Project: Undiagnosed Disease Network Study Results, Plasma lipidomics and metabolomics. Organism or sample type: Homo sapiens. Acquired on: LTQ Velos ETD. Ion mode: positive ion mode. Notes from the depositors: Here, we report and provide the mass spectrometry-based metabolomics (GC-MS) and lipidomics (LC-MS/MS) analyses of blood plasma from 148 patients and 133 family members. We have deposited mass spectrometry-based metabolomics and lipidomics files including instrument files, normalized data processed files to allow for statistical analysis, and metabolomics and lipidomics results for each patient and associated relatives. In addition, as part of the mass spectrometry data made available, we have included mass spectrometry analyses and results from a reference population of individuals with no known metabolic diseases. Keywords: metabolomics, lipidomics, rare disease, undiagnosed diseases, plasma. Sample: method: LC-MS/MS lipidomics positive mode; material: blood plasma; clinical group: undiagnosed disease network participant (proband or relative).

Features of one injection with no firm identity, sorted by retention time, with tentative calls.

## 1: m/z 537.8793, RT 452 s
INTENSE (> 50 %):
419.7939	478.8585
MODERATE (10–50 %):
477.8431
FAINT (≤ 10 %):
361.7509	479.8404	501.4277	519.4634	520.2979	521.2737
Likely inorganic or metal-containing ion.

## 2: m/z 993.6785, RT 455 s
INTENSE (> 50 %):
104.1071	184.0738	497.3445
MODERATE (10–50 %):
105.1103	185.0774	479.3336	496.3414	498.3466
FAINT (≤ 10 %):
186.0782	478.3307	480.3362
Composition C48H101N2O14P2+; not identified further. What was isolated is the M+2 isotope of that ion.

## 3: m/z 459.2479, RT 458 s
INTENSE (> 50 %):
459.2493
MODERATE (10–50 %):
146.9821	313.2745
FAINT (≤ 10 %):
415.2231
[M+Na]+ of C21H41O7P; a weak lead is C=COP(=O)(O)OCC(O)COC(=O)CCCCCCCCCCCCCCC or something close to it. Likely class: Glycerophospholipids.
Chance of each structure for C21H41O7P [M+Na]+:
  C=COP(=O)(O)OCC(O)COC(=O)CCCCCCCCCCCCCCC (25%)
  CCCCCCCCCCCCCCCC(=O)OCC(O)COP1(=O)OCCO1 (in silico) (10%)
  none of these (65%)
Peak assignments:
  146.9821: C2H5NaO4P+
  313.2745: C19H37O3+
  459.2493: C21H41NaO7P+ (precursor)

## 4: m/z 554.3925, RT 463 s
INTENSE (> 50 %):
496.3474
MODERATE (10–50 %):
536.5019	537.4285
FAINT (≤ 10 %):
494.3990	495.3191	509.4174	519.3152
Ion formula probably C26H57N3O7P+. This scan alone may not settle the call.

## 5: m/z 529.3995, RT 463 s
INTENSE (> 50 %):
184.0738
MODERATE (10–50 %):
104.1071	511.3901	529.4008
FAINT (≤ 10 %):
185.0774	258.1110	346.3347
Losses from the precursor: H2O to 511.3901. Low-mass fragments fit 104.1071 C5H14NO+. Often a marker: 104.1071 (choline); isomers are possible.

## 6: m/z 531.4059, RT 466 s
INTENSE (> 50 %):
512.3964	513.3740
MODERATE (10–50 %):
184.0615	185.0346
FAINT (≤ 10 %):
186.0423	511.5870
Ion formula probably C33H55O5+. This scan alone may not settle the call. Some main peaks are unassigned, so the spectrum may be mixed.

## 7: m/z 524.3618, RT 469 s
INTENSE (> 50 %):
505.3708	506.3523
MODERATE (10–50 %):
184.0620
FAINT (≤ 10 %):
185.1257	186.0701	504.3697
Ion formula probably C26H53NO7P+. What was isolated is the M+2 isotope of that ion.

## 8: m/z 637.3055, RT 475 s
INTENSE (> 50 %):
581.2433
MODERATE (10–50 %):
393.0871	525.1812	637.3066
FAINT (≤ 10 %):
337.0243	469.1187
Ion formula probably C33H51O8P2+. Another ion of the same compound would help confirm this.
Peak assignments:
  337.0243: C11H15O8P2+
  393.0871: C15H23O8P2+
  469.1187: C21H27O8P2+
  525.1812: C25H35O8P2+
  581.2433: C29H43O8P2+
  637.3066: C33H51O8P2+ (precursor)
